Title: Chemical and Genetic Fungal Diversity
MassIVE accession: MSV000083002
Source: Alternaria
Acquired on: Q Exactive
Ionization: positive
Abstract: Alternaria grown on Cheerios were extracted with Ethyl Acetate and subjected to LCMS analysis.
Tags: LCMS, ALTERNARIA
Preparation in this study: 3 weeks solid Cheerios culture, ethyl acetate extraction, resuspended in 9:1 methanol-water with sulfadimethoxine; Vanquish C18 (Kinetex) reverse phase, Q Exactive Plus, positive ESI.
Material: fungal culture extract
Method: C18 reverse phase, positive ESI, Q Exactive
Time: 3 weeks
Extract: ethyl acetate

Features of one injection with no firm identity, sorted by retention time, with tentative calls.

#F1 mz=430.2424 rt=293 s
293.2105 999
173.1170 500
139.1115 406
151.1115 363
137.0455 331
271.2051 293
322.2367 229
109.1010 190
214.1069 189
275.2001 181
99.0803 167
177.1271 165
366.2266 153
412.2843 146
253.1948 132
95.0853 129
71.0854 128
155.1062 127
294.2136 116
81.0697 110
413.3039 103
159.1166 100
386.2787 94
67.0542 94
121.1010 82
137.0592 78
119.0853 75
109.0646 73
Ion formula probably C22H32N5O4+. This scan alone may not settle the call. Confidence 0.69.
Peaks: 67.0542: C5H7+; 71.0854: C5H11+; 81.0697: C6H9+; 95.0853: C7H11+; 99.0803: C6H11O+; 109.0646: C7H9O+; 109.1010: C8H13+; 119.0853: C9H11+; 137.0455: C5H5N4O+; 137.0592: C8H9O2+; 139.1115: C9H15O+; 151.1115: C10H15O+; 155.1062: C9H15O2+; 159.1166: C12H15+; 173.1170: C9H17O3+; 177.1271: C12H17O+; 214.1069: C10H16NO4+; 253.1948: C19H25+; 271.2051: C19H27O+; 275.2001: C18H27O2+; 293.2105: C18H29O3+; 366.2266: C18H30N4O4+•

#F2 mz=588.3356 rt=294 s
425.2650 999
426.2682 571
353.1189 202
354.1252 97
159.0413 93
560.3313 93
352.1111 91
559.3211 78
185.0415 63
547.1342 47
C28H47N5NaO7+; most likely C28H47N5O7 as [M+Na]+. No structure assigned. This scan alone may not settle the call. Confidence 0.91.
Peaks: 159.0413: C8H8NaO2+; 185.0415: C6H10NaO5+; 352.1111: C13H19N3NaO7+; 353.1189: C13H20N3NaO7+•; 426.2682: C18H37N5NaO5+

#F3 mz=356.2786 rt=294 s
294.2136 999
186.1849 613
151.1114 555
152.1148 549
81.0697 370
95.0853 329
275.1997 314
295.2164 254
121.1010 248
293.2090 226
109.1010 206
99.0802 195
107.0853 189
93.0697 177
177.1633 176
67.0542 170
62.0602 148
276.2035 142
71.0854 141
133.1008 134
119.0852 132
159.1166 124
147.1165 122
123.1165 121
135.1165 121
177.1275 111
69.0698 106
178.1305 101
C20H38NO4+; most likely C20H37NO4 as [M+H]+. No structure assigned. Confidence 0.74.
Peaks: 62.0602: C2H8NO+; 67.0542: C5H7+; 69.0698: C5H9+; 71.0854: C5H11+; 81.0697: C6H9+; 93.0697: C7H9+; 95.0853: C7H11+; 99.0802: C6H11O+; 107.0853: C8H11+; 109.1010: C8H13+; 119.0852: C9H11+; 123.1165: C9H15+; 133.1008: C10H13+; 135.1165: C10H15+; 147.1165: C11H15+; 151.1114: C10H15O+; 159.1166: C12H15+; 177.1275: C12H17O+; 177.1633: C13H21+; 186.1849: C11H24NO+; 275.1997: C18H27O2+ loss of C2H11NO2

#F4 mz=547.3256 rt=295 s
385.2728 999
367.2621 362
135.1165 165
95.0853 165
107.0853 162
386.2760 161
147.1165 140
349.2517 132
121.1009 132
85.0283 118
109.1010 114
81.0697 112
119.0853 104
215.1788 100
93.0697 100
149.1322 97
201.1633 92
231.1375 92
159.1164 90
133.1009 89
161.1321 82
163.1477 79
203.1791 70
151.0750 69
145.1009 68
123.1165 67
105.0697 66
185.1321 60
C31H47O8+; most likely C31H46O8 as [M+H]+. No structure assigned. Confidence 0.85.
Peaks: 81.0697: C6H9+; 85.0283: C4H5O2+; 93.0697: C7H9+; 95.0853: C7H11+; 105.0697: C8H9+; 107.0853: C8H11+; 109.1010: C8H13+; 119.0853: C9H11+; 123.1165: C9H15+; 133.1009: C10H13+; 135.1165: C10H15+; 145.1009: C11H13+; 147.1165: C11H15+; 149.1322: C11H17+; 151.0750: C9H11O2+; 159.1164: C12H15+; 161.1321: C12H17+; 163.1477: C12H19+; 185.1321: C14H17+; 201.1633: C15H21+; 203.1791: C15H23+; 215.1788: C16H23+; 231.1375: C15H19O2+; 349.2517: C25H33O+; 367.2621: C25H35O2+; 385.2728: C25H37O3+

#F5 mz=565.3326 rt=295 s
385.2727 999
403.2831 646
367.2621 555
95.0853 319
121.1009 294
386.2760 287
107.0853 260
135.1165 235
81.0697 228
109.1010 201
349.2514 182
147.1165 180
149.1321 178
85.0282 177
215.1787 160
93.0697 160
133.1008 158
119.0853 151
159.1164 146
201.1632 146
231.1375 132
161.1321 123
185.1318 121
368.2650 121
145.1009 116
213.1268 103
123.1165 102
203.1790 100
Low-mass fragments fit 161.1321 C12H17+, 159.1164 C12H15+, 149.1321 C11H17+, 147.1165 C11H15+, 145.1009 C11H13+, 135.1165 C10H15+, 133.1008 C10H13+, 123.1165 C9H15+, 119.0853 C9H11+, 109.1010 C8H13+, 107.0853 C8H11+, 95.0853 C7H11+, 93.0697 C7H9+, 85.0282 C4H5O2+, 81.0697 C6H9+. No formula scored well. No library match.

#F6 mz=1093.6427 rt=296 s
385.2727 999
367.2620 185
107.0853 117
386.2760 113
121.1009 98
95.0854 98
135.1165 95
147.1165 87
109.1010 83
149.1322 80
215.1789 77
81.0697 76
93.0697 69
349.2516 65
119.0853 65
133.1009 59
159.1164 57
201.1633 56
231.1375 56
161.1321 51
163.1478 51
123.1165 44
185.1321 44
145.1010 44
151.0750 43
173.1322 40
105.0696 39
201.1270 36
Low-mass fragments fit 163.1478 C12H19+, 161.1321 C12H17+, 159.1164 C12H15+, 149.1322 C11H17+, 147.1165 C11H15+, 135.1165 C10H15+, 133.1009 C10H13+, 119.0853 C9H11+, 109.1010 C8H13+, 107.0853 C8H11+, 95.0854 C7H11+, 93.0697 C7H9+, 81.0697 C6H9+. No formula scored well. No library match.

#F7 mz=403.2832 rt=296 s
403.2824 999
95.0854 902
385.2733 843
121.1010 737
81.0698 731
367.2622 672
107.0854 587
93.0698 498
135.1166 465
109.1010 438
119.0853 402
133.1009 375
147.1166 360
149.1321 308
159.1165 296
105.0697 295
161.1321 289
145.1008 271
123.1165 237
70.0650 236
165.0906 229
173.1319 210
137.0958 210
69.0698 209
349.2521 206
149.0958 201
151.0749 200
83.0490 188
Neutral losses: H2O to 385.2733, 2 H2O to 367.2622, 3 H2O to 349.2521. Low-mass fragments fit 173.1319 C13H17+, 161.1321 C12H17+, 159.1165 C12H15+, 149.1321 C11H17+, 149.0958 C10H13O+, 147.1166 C11H15+, 145.1008 C11H13+, 137.0958 C9H13O+, 135.1166 C10H15+, 133.1009 C10H13+, 123.1165 C9H15+, 119.0853 C9H11+, 109.1010 C8H13+, 107.0854 C8H11+, 105.0697 C8H9+, 95.0854 C7H11+, 93.0698 C7H9+, 83.0490 C5H7O+, 81.0698 C6H9+, 70.0650 C4H8N+, 69.0698 C5H9+. Often a marker: 70.0650 (proline immonium); isomers are possible. No formula scored well. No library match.

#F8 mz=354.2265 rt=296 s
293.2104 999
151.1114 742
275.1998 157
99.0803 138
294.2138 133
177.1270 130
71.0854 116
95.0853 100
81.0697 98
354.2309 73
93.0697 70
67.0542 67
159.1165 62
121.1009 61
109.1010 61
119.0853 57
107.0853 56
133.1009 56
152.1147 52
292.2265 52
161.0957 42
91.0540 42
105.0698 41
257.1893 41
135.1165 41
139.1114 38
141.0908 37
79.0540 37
Ion formula probably C19H32NO5+. Confidence 0.77.
Peaks: 67.0542: C5H7+; 71.0854: C5H11+; 81.0697: C6H9+; 91.0540: C7H7+; 93.0697: C7H9+; 95.0853: C7H11+; 99.0803: C6H11O+; 105.0698: C8H9+; 107.0853: C8H11+; 109.1010: C8H13+; 119.0853: C9H11+; 133.1009: C10H13+; 135.1165: C10H15+; 151.1114: C10H15O+; 159.1165: C12H15+; 161.0957: C11H13O+; 177.1270: C12H17O+; 257.1893: C18H25O+ loss of CH7NO4; 275.1998: C18H27O2+ loss of CH5NO3; 292.2265: C18H30NO2+ loss of CH2O3; 293.2104: C18H29O3+ loss of CH3NO2; 354.2309: precursor

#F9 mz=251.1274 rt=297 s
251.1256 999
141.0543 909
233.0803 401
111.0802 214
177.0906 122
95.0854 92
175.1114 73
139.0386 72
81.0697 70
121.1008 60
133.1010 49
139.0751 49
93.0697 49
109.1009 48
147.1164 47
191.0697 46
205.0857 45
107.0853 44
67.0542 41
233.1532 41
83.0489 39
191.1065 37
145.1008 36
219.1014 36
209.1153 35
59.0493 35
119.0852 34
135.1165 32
Low-mass fragments fit 147.1164 C11H15+, 141.0543 C7H9O3+, 139.0386 C7H7O3+, 133.1010 C10H13+, 111.0802 C7H11O+, 109.1009 C8H13+, 95.0854 C7H11+, 93.0697 C7H9+, 81.0697 C6H9+. No formula scored well. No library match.

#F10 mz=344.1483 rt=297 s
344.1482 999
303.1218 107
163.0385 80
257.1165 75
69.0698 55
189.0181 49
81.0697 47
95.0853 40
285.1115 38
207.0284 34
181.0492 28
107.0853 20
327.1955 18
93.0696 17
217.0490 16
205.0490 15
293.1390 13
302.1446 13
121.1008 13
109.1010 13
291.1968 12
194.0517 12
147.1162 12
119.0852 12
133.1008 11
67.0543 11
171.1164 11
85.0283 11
Ion formula probably C19H22NO5+. This scan alone may not settle the call. Confidence 0.88.
Peaks: 67.0543: C5H7+; 69.0698: C5H9+; 81.0697: C6H9+; 85.0283: C4H5O2+; 93.0696: C7H9+; 95.0853: C7H11+; 107.0853: C8H11+; 109.1010: C8H13+; 119.0852: C9H11+; 133.1008: C10H13+; 147.1162: C11H15+; 163.0385: C9H7O3+; 171.1164: C13H15+; 181.0492: C9H9O4+; 205.0490: C11H9O4+; 207.0284: C10H7O5+; 217.0490: C12H9O4+; 257.1165: C16H17O3+ loss of C3H5NO2; 285.1115: C17H17O4+ loss of C2H5NO; 303.1218: C17H19O5+ loss of C2H3N; 344.1482: precursor

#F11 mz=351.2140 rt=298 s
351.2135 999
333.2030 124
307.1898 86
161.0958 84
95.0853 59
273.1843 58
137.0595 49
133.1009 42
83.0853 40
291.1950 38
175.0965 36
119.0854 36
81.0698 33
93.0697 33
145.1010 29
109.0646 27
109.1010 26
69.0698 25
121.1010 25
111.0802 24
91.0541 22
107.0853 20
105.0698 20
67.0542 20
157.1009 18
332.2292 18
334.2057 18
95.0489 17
Ion formula probably C18H32NaO5+. This ion alone may not settle the call. Confidence 0.88.
Peaks: 67.0542: C5H7+; 69.0698: C5H9+; 81.0698: C6H9+; 83.0853: C6H11+; 91.0541: C7H7+; 93.0697: C7H9+; 95.0489: C6H7O+; 95.0853: C7H11+; 105.0698: C8H9+; 107.0853: C8H11+; 109.0646: C7H9O+; 109.1010: C8H13+; 111.0802: C7H11O+; 119.0854: C9H11+; 133.1009: C10H13+; 137.0595: C8H9O2+; 145.1010: C11H13+; 157.1009: C12H13+; 161.0958: C11H13O+; 175.0965: C8H15O4+; 273.1843: C18H25O2+ loss of H7NaO3; 291.1950: C18H27O3+ loss of H5NaO2; 333.2030: C18H30NaO4+ loss of H2O; 351.2135: precursor

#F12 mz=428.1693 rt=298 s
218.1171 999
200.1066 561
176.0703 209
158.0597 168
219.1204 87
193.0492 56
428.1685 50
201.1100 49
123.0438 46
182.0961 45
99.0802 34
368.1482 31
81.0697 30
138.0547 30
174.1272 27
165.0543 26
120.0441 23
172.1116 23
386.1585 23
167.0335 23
C23H26NO7+; most likely C23H25NO7 as [M+H]+. No structure assigned. Confidence 0.83.
Peaks: 123.0438: C7H7O2+; 158.0597: C10H8NO+; 176.0703: C10H10NO2+; 182.0961: C13H12N+; 193.0492: C10H9O4+; 200.1066: C13H14NO+; 218.1171: C13H16NO2+; 428.1685: precursor
Structure candidates for C23H25NO7 [M+H]+, most likely first: CC1CCCC(Nc2ccccc2C(=O)O)CC(=O)c2c(O)cc(O)cc2CC(=O)O1 (in silico), p=0.18; not listed, p=0.82

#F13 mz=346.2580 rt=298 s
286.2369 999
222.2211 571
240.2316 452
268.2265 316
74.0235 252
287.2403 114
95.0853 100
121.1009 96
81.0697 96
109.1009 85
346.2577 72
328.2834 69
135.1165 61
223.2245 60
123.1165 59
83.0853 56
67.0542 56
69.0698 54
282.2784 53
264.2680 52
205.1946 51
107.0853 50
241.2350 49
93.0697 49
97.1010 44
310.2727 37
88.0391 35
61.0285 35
C18H36NO5+; most likely C18H35NO5 as [M+H]+. No structure assigned. Confidence 0.87.
Peaks: 67.0542: C5H7+; 69.0698: C5H9+; 74.0235: C2H4NO2+; 81.0697: C6H9+; 83.0853: C6H11+; 93.0697: C7H9+; 95.0853: C7H11+; 97.1010: C7H13+; 107.0853: C8H11+; 109.1009: C8H13+; 123.1165: C9H15+; 135.1165: C10H15+; 205.1946: C15H25+; 222.2211: C15H28N+; 240.2316: C15H30NO+; 268.2265: C16H30NO2+ loss of C2H6O3; 286.2369: C16H32NO3+ loss of C2H4O2; 346.2577: precursor

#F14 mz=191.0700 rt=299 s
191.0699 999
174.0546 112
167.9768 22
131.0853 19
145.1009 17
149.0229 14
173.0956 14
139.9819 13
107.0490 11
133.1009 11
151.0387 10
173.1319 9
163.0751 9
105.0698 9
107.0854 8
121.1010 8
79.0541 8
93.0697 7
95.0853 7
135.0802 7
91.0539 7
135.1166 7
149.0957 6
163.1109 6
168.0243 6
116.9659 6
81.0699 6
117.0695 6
Ion formula probably C11H11O3+. Possibly formed in the source.

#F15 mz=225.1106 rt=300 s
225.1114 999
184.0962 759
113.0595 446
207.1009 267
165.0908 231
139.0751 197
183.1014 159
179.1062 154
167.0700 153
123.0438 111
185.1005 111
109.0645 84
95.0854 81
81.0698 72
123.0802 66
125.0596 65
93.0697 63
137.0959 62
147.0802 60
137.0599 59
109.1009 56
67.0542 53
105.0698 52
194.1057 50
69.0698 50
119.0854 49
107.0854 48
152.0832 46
Composition C12H17O4+; not identified further. Confidence 0.98.
Peaks: 67.0542: C5H7+; 69.0698: C5H9+; 81.0698: C6H9+; 93.0697: C7H9+; 95.0854: C7H11+; 105.0698: C8H9+; 107.0854: C8H11+; 109.0645: C7H9O+; 109.1009: C8H13+; 113.0595: C6H9O2+; 119.0854: C9H11+; 123.0438: C7H7O2+; 123.0802: C8H11O+; 125.0596: C7H9O2+; 137.0599: C8H9O2+ loss of C4H8O2; 137.0959: C9H13O+ loss of C3H4O3; 139.0751: C8H11O2+ loss of C4H6O2; 147.0802: C10H11O+ loss of C2H6O3; 165.0908: C10H13O2+ loss of C2H4O2; 167.0700: C9H11O3+ loss of C3H6O; 179.1062: C11H15O2+ loss of CH2O2; 183.1014: C10H15O3+ loss of C2H2O; 207.1009: C12H15O3+ loss of H2O; 225.1114: precursor

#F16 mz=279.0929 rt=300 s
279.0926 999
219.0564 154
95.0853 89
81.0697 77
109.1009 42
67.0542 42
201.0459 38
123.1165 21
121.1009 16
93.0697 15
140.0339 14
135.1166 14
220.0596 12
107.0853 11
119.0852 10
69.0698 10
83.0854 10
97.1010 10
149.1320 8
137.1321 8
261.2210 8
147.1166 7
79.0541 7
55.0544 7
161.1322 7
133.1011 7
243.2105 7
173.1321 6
Composition C18H16OP+; not identified further.

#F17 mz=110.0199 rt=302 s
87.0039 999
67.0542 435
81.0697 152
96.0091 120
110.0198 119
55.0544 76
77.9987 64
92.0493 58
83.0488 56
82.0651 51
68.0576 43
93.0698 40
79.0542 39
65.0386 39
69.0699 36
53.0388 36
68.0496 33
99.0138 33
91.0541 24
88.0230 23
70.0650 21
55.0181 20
No formula scored well. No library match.

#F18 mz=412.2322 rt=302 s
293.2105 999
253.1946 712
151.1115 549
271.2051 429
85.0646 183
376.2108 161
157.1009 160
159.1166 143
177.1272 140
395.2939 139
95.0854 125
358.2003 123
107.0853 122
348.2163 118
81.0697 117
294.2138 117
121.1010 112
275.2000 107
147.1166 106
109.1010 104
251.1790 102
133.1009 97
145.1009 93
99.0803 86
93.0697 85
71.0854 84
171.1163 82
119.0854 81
C21H34NO7+; most likely C21H30O7 as [M+NH4]+. No structure assigned. This scan alone may not settle the call. Confidence 0.90.
Peaks: 71.0854: C5H11+; 81.0697: C6H9+; 85.0646: C5H9O+; 93.0697: C7H9+; 95.0854: C7H11+; 99.0803: C6H11O+; 107.0853: C8H11+; 109.1010: C8H13+; 119.0854: C9H11+; 133.1009: C10H13+; 145.1009: C11H13+; 147.1166: C11H15+; 151.1115: C10H15O+; 157.1009: C12H13+; 159.1166: C12H15+; 171.1163: C13H15+; 177.1272: C12H17O+; 251.1790: C19H23+; 253.1946: C19H25+; 271.2051: C19H27O+; 275.2000: C18H27O2+; 293.2105: C18H29O3+; 348.2163: C20H30NO4+ loss of CH2O2 + H2O; 358.2003: C21H28NO4+ loss of 3 H2O; 376.2108: C21H30NO5+ loss of 2 H2O

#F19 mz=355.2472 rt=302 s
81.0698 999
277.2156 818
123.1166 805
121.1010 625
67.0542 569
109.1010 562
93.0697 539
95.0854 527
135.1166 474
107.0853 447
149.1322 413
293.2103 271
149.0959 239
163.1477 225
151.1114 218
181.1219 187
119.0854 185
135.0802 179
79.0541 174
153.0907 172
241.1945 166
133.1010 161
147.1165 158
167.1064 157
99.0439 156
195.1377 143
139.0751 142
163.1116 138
C20H35O5+; most likely C20H34O5 as [M+H]+. No structure assigned. This scan alone may not settle the call. Confidence 0.74.
Peaks: 67.0542: C5H7+; 79.0541: C6H7+; 81.0698: C6H9+; 93.0697: C7H9+; 95.0854: C7H11+; 99.0439: C5H7O2+; 107.0853: C8H11+; 109.1010: C8H13+; 119.0854: C9H11+; 123.1166: C9H15+; 133.1010: C10H13+; 135.0802: C9H11O+; 135.1166: C10H15+; 139.0751: C8H11O2+; 147.1165: C11H15+; 149.0959: C10H13O+; 149.1322: C11H17+; 151.1114: C10H15O+; 153.0907: C9H13O2+; 163.1116: C11H15O+; 163.1477: C12H19+; 167.1064: C10H15O2+; 181.1219: C11H17O2+; 195.1377: C12H19O2+; 241.1945: C18H25+; 277.2156: C18H29O2+ loss of C2H6O3; 293.2103: C18H29O3+ loss of C2H6O2
